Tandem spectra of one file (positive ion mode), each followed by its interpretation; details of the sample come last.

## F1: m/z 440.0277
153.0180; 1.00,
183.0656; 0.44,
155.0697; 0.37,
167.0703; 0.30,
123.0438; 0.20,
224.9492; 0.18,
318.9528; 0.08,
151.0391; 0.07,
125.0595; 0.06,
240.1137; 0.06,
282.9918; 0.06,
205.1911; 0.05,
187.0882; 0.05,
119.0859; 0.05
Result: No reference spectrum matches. Formula candidates: C19H16Cl2NO7+, score 0.10. Small ions: 125.0595 C7H9O2+, 123.0438 C7H7O2+. It comes off at 7.8 min.

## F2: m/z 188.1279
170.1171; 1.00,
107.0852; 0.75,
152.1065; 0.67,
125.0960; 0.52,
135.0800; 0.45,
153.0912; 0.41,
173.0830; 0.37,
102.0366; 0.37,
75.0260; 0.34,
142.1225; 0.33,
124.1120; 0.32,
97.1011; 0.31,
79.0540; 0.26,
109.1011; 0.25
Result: Tentatively 9-amino-9-oxononanoic acid, NC(=O)CCCCCCCC(=O)O (C9H17NO3, [M+H]+). Likely class: Fatty Acyls. It comes off at 7.9 min.
Peak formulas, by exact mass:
  170.1171 C9H16NO2+
  153.0912 C9H13O2+
  152.1065 C9H14NO+
  142.1225 C8H16NO+
  135.0800 C9H11O+
  125.0960 C8H13O+
  124.1120 C8H14N+
  109.1011 C8H13+
  107.0852 C8H11+
  97.1011 C7H13+
  79.0540 C6H7+
Candidates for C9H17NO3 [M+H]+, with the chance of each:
  9-amino-9-oxononanoic acid, NC(=O)CCCCCCCC(=O)O: 0.50
  8-amino-7-oxononanoic acid, CC(N)C(=O)CCCCCC(=O)O: 0.07
  8-amino-2-methyl-8-oxooctanoic acid, CC(CCCCCC(N)=O)C(=O)O: 0.05
  not listed: 0.38

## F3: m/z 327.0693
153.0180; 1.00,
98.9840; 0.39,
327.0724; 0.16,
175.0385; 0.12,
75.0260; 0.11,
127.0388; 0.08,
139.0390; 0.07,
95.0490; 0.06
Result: The ion is C14H15O9+. It comes off at 7.6 min.
Peak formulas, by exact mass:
  327.0724 precursor
  175.0385 C10H7O3+
  153.0180 C7H5O4+
  139.0390 C7H7O3+
  127.0388 C6H7O3+
  95.0490 C6H7O+
Candidates, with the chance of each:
  Theogallin, O=C(OC1CC(O)(C(=O)O)CC(O)C1O)c1cc(O)c(O)c(O)c1 as [M+H-H2O]+: 0.30
  5-Galloylshikimic acid, O=C(O)C1=CC(O)C(O)C(OC(=O)c2cc(O)c(O)c(O)c2)C1 as [M+H]+: 0.18
  O=C(O)C1=CC(O)C(OC(=O)c2cc(O)c(O)c(O)c2)C(O)C1 as [M+H]+: 0.06
  4-O-Galloylquinic acid, O=C(OC1C(O)CC(O)(C(=O)O)CC1O)c1cc(O)c(O)c(O)c1 as [M+H-H2O]+: 0.05
  O=C(OC1(C(=O)O)CC(O)C(O)C(O)C1)c1cc(O)c(O)c(O)c1 as [M+H-H2O]+: 0.04
  not listed: 0.37

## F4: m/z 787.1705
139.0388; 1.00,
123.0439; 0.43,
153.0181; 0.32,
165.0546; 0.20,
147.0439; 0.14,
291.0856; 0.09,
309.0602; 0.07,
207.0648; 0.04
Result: Tentative composition C36H35O20+. It comes off at 7.6 min.
Peak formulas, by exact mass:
  309.0602 C14H13O8+
  291.0856 C15H15O6+
  207.0648 C11H11O4+
  165.0546 C9H9O3+
  153.0181 C7H5O4+
  147.0439 C9H7O2+
  139.0388 C7H7O3+
  123.0439 C7H7O2+

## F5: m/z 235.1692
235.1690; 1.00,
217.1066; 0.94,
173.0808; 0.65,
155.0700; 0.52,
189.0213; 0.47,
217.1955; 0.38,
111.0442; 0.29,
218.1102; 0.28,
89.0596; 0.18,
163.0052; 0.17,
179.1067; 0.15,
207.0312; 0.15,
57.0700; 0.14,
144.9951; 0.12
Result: Tentative composition C15H23O2+. Some main peaks are unassigned, so the spectrum may be mixed. It comes off at 7.7 min.

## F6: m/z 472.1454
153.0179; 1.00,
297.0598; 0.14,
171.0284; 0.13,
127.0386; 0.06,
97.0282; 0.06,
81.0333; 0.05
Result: Ion C20H26NO12+, likely [M+NH4]+ of C20H22O12; structure open. Likely class: Organooxygen compounds. It comes off at 7.7 min.
Peak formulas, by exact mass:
  297.0598 C13H13O8+
  171.0284 C7H7O5+
  153.0179 C7H5O4+
  127.0386 C6H7O3+
  97.0282 C5H5O2+
  81.0333 C5H5O+
Candidates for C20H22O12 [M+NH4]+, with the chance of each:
  COc1cc(OC2OC(COC(=O)c3cc(O)c(O)c(O)c3)C(O)C(O)C2O)ccc1O: 0.19
  not listed: 0.81

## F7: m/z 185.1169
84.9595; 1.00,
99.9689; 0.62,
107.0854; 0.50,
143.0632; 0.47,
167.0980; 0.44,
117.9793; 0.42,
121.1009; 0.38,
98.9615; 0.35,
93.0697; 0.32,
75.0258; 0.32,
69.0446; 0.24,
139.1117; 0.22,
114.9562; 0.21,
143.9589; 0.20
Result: The ion is C10H17O3+. Another ion of the same compound would help confirm this. Some main peaks are unassigned, so the spectrum may be mixed. It comes off at 7.7 min.

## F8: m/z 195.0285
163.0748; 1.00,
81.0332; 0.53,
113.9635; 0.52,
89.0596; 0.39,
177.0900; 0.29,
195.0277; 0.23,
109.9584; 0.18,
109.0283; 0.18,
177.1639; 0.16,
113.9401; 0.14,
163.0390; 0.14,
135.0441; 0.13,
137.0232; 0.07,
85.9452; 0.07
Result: Tentative composition C9H7O5+. Some main peaks are unassigned, so the spectrum may be mixed. It comes off at 7.9 min.

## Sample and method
The study covers: Aspergillaceae sp., Meruliaceae sp.
Acquired on: Q Exactive Plus
Preparation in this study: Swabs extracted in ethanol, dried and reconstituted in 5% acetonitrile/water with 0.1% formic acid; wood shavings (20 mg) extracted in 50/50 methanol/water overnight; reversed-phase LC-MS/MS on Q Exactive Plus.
Extract: 50/50 methanol/water
Material: unwetted wood shavings
Study: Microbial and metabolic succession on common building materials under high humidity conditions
